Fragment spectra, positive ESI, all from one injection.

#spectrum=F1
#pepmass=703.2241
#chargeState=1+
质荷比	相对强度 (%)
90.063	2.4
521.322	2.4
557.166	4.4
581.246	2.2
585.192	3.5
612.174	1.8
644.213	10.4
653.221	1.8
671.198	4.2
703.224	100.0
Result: Neutral losses: CH4O to 671.198, C6H10O4 to 557.166. It comes off at 218 s.

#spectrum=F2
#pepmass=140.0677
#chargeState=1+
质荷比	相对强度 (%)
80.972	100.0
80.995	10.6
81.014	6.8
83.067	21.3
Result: Reads as inorganic or metal-containing ion. A better scan would help confirm this. Confidence 0.72. It comes off at 222 s.

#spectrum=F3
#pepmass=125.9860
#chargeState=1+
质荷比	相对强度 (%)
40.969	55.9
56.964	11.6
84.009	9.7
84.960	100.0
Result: Reads as inorganic or metal-containing ion. Confidence 0.80. It comes off at 222 s.

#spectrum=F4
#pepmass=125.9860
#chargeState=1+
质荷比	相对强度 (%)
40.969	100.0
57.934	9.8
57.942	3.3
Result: Reads as inorganic or metal-containing ion. A better scan would help confirm this. Confidence 0.69. It comes off at 227 s.

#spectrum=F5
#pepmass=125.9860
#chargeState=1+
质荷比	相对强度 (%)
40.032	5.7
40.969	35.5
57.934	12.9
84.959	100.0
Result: Reads as inorganic or metal-containing ion. A better scan would help confirm this. Confidence 0.67. It comes off at 229 s.

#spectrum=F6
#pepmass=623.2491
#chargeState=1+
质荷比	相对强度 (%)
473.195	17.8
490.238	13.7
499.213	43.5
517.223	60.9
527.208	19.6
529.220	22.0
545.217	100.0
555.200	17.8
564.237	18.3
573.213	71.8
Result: Tentative composition C35H35N4O7+. Likely class: Tetrapyrroles and derivatives. Confidence 0.59. It comes off at 231 s.
Peaks:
- 573.213: C34H29N4O5+
- 555.200: C34H27N4O4+
- 545.217: C33H29N4O4+
- 490.238: C33H32NO3+

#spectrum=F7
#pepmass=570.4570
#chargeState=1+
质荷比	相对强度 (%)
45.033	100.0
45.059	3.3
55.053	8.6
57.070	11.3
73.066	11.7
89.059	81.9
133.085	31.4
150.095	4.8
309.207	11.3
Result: Tentative composition C29H64NO9+. Confidence 0.66. It comes off at 233 s.
Peaks:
- 309.207: C18H29O4+
- 133.085: C6H13O3+
- 89.059: C4H9O2+
- 73.066: C4H9O+
- 57.070: C4H9+
- 45.033: C2H5O+
Structure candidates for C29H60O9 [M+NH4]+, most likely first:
- CCCCCCCCCCCCCOCCOCCOCCOCCOCCOCCOCCOCCO (0.15)
- CC(C)CCCCCCCCCCOCCOCCOCCOCCOCCOCCOCCOCCO (0.03)
- other (0.82)

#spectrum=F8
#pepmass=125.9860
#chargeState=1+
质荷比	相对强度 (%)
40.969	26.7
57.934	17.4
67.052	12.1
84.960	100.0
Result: Reads as inorganic or metal-containing ion. A better scan would help confirm this. Confidence 0.76. It comes off at 238 s.

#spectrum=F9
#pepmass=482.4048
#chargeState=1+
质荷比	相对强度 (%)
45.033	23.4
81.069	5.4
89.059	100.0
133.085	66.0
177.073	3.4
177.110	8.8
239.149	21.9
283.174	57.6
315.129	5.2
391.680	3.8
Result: Ion C25H56NO7+, likely [M+NH4]+ of C25H52O7; structure open. Likely class: Organooxygen compounds. Confidence 0.86. It comes off at 238 s.
Peaks:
- 283.174: C12H27O7+
- 239.149: C10H23O6+
- 81.069: C6H9+
- 45.033: C2H5O+
Structure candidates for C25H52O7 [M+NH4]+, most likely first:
- CCCCCCCCCCCCCOCCOCCOCCOCCOCCOCCO (0.14)
- CCCCCCCCCCCC(C)OCCOCCOCCOCCOCCOCCO (in silico) (0.08)
- other (0.78)

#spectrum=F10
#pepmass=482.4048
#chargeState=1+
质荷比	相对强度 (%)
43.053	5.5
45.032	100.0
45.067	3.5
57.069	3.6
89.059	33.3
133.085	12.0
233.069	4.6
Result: Tentative composition C25H56NO7+. Confidence 0.64. It comes off at 239 s.
Peaks:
- 45.032: C2H5O+
Structure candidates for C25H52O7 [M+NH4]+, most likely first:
- CCCCCCCCCCCCCOCCOCCOCCOCCOCCOCCO (0.30)
- other (0.70)

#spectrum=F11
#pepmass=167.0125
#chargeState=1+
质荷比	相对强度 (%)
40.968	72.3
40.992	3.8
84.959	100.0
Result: Reads as inorganic or metal-containing ion. A better scan would help confirm this. Confidence 0.60. It comes off at 239 s.

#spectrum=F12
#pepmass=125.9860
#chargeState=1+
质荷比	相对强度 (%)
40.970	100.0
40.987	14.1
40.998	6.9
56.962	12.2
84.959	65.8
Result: Reads as inorganic or metal-containing ion. Confidence 0.80. It comes off at 240 s.

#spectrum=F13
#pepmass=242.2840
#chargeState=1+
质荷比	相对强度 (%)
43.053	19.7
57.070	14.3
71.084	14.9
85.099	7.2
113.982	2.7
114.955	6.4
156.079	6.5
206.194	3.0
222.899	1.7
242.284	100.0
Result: The ion is C16H36N+. A better scan would help confirm this. Confidence 0.98. It comes off at 241 s.
Peaks:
- 242.284: precursor
- 71.084: C5H11+
- 57.070: C4H9+
- 43.053: C3H7+

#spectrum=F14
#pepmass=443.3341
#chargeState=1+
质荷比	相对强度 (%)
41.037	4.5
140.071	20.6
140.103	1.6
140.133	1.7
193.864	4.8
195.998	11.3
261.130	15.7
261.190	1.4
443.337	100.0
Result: Tentative composition C23H48NaO6+. This ion alone may not settle the call. It comes off at 248 s.

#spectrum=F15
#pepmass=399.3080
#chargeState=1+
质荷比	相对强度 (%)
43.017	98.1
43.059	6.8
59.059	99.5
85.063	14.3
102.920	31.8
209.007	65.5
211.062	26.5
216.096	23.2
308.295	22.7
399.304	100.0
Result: Tentative composition C21H44NaO5+. This ion alone may not settle the call. It comes off at 250 s.

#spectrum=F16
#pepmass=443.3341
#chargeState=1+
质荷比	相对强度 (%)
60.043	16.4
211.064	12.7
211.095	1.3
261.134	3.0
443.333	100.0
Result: Tentative composition C23H48NaO6+. This ion alone may not settle the call. It comes off at 251 s.

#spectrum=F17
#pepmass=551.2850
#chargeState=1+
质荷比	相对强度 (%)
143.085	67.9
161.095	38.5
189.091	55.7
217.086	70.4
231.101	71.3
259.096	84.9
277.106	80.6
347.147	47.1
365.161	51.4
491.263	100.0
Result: Tentative composition C29H43O10+. Confidence 0.78. It comes off at 252 s.
Peaks:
- 491.263: C27H39O8+
- 365.161: C19H25O7+
- 347.147: C19H23O6+
- 277.106: C15H17O5+
- 259.096: C15H15O4+
- 231.101: C14H15O3+
- 217.086: C13H13O3+
- 189.091: C12H13O2+
- 161.095: C11H13O+
- 143.085: C11H11+

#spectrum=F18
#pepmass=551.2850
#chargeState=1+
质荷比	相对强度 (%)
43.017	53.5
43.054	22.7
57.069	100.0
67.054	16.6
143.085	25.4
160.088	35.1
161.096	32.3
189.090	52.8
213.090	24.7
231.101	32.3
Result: Tentative composition C29H43O10+. Confidence 0.81. It comes off at 252 s.
Peaks:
- 231.101: C14H15O3+
- 213.090: C14H13O2+
- 189.090: C12H13O2+
- 161.096: C11H13O+
- 160.088: C11H12O+•
- 143.085: C11H11+
- 67.054: C5H7+
- 57.069: C4H9+
- 43.054: C3H7+
- 43.017: C2H3O+

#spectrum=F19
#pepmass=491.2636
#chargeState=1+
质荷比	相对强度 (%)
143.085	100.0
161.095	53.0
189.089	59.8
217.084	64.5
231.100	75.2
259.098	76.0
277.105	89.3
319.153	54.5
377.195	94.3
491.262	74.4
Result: Ion C27H39O8+, likely [M+H]+ of C27H38O8; structure open. A better scan would help confirm this. Confidence 0.76. It comes off at 252 s.
Peaks:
- 491.262: precursor
- 377.195: C21H29O6+
- 319.153: C18H23O5+
- 277.105: C15H17O5+
- 231.100: C14H15O3+
- 217.084: C13H13O3+
- 189.089: C12H13O2+
- 161.095: C11H13O+
- 143.085: C11H11+

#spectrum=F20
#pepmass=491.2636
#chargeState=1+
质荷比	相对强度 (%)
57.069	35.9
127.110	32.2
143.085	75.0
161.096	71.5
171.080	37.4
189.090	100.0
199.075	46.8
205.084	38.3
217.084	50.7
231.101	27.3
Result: Ion C27H39O8+, likely [M+H]+ of C27H38O8; structure open. A better scan would help confirm this. Confidence 0.76. It comes off at 253 s.
Peaks:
- 231.101: C14H15O3+
- 217.084: C13H13O3+
- 205.084: C12H13O3+
- 199.075: C13H11O2+
- 189.090: C12H13O2+
- 171.080: C12H11O+
- 161.096: C11H13O+
- 143.085: C11H11+
- 57.069: C4H9+

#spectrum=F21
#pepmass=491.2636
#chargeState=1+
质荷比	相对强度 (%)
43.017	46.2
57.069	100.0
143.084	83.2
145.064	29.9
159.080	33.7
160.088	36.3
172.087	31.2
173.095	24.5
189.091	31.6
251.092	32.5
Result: Ion C27H39O8+, likely [M+H]+ of C27H38O8; structure open. Confidence 0.79. It comes off at 253 s.
Peaks:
- 251.092: C13H15O5+
- 189.091: C12H13O2+
- 173.095: C12H13O+
- 172.087: C12H12O+•
- 160.088: C11H12O+•
- 159.080: C11H11O+
- 145.064: C10H9O+
- 143.084: C11H11+
- 57.069: C4H9+
- 43.017: C2H3O+

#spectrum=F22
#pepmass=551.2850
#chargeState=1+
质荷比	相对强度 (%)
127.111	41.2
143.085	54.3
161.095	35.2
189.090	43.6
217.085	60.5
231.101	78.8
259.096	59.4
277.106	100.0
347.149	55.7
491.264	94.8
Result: Tentative composition C29H43O10+. Confidence 0.78. It comes off at 255 s.
Peaks:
- 491.264: C27H39O8+
- 347.149: C19H23O6+
- 277.106: C15H17O5+
- 259.096: C15H15O4+
- 231.101: C14H15O3+
- 217.085: C13H13O3+
- 189.090: C12H13O2+
- 161.095: C11H13O+
- 143.085: C11H11+
- 127.111: C8H15O+

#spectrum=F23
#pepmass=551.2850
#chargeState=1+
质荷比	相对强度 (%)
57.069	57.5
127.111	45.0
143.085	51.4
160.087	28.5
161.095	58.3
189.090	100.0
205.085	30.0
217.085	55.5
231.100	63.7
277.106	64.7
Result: Ion C29H43O10+, likely [M+H]+ of C29H42O10; structure open. Confidence 0.81. It comes off at 255 s.
Peaks:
- 277.106: C15H17O5+
- 231.100: C14H15O3+
- 217.085: C13H13O3+
- 205.085: C12H13O3+
- 189.090: C12H13O2+
- 161.095: C11H13O+
- 160.087: C11H12O+•
- 143.085: C11H11+
- 127.111: C8H15O+
- 57.069: C4H9+
Structure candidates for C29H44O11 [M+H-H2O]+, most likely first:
- CCCCCCCC(=O)OC1C(O)C(C)=C2C1C(C)(OC(C)=O)CC(OC(=O)CCC)C1(O)C2OC(=O)C1(C)O (0.11)
- other (0.89)

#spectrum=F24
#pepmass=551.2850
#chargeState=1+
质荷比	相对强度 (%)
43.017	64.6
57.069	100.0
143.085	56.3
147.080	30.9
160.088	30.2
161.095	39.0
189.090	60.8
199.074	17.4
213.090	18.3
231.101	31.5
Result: Tentative composition C29H43O10+. Confidence 0.81. It comes off at 255 s.
Peaks:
- 231.101: C14H15O3+
- 213.090: C14H13O2+
- 199.074: C13H11O2+
- 189.090: C12H13O2+
- 161.095: C11H13O+
- 160.088: C11H12O+•
- 147.080: C10H11O+
- 143.085: C11H11+
- 57.069: C4H9+
- 43.017: C2H3O+

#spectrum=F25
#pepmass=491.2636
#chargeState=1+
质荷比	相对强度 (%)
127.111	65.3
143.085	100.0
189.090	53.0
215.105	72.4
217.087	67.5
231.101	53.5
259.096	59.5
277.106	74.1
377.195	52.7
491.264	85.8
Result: Ion C27H39O8+, likely [M+H]+ of C27H38O8; structure open. Confidence 0.76. It comes off at 256 s.
Peaks:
- 491.264: precursor
- 377.195: C21H29O6+
- 277.106: C15H17O5+
- 259.096: C15H15O4+
- 231.101: C14H15O3+
- 217.087: C13H13O3+
- 215.105: C14H15O2+
- 189.090: C12H13O2+
- 143.085: C11H11+
- 127.111: C8H15O+

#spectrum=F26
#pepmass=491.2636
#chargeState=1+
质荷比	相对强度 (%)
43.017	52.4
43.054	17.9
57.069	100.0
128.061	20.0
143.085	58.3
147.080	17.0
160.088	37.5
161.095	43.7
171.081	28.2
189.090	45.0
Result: Ion C27H39O8+, likely [M+H]+ of C27H38O8; structure open. Confidence 0.79. It comes off at 256 s.
Peaks:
- 189.090: C12H13O2+
- 171.081: C12H11O+
- 161.095: C11H13O+
- 160.088: C11H12O+•
- 147.080: C10H11O+
- 143.085: C11H11+
- 128.061: C10H8+•
- 57.069: C4H9+
- 43.054: C3H7+
- 43.017: C2H3O+

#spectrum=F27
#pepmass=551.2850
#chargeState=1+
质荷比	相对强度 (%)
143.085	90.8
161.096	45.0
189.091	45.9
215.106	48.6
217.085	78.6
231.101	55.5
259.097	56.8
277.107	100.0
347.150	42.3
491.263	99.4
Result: Tentative composition C29H43O10+. Confidence 0.78. It comes off at 257 s.
Peaks:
- 491.263: C27H39O8+
- 347.150: C19H23O6+
- 277.107: C15H17O5+
- 259.097: C15H15O4+
- 231.101: C14H15O3+
- 217.085: C13H13O3+
- 215.106: C14H15O2+
- 189.091: C12H13O2+
- 161.096: C11H13O+
- 143.085: C11H11+

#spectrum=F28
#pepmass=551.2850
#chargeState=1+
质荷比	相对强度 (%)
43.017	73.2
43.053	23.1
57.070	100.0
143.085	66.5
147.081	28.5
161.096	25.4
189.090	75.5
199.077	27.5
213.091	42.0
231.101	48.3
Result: Tentative composition C29H43O10+. Confidence 0.81. It comes off at 258 s.
Peaks:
- 231.101: C14H15O3+
- 213.091: C14H13O2+
- 189.090: C12H13O2+
- 161.096: C11H13O+
- 147.081: C10H11O+
- 143.085: C11H11+
- 57.070: C4H9+
- 43.053: C3H7+
- 43.017: C2H3O+

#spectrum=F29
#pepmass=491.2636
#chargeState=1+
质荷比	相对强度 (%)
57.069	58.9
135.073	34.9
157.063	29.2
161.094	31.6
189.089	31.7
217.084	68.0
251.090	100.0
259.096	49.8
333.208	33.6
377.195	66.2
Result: Ion C27H39O8+, likely [M+H]+ of C27H38O8; structure open. A better scan would help confirm this. Confidence 0.76. It comes off at 258 s.
Peaks:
- 377.195: C21H29O6+
- 259.096: C15H15O4+
- 251.090: C13H15O5+
- 217.084: C13H13O3+
- 57.069: C4H9+

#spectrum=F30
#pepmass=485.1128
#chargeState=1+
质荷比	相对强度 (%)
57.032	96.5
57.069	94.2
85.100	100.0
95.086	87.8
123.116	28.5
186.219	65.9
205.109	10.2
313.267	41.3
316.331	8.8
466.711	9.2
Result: By mass alone: 123.116 C9H15+, 95.086 C7H11+, 85.100 C6H13+, 57.069 C4H9+. It comes off at 263 s.

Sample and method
Species: Thapsia garganica
Preparation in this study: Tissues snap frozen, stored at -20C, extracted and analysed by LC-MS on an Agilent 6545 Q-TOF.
Title: Thapsia Chemical Defense
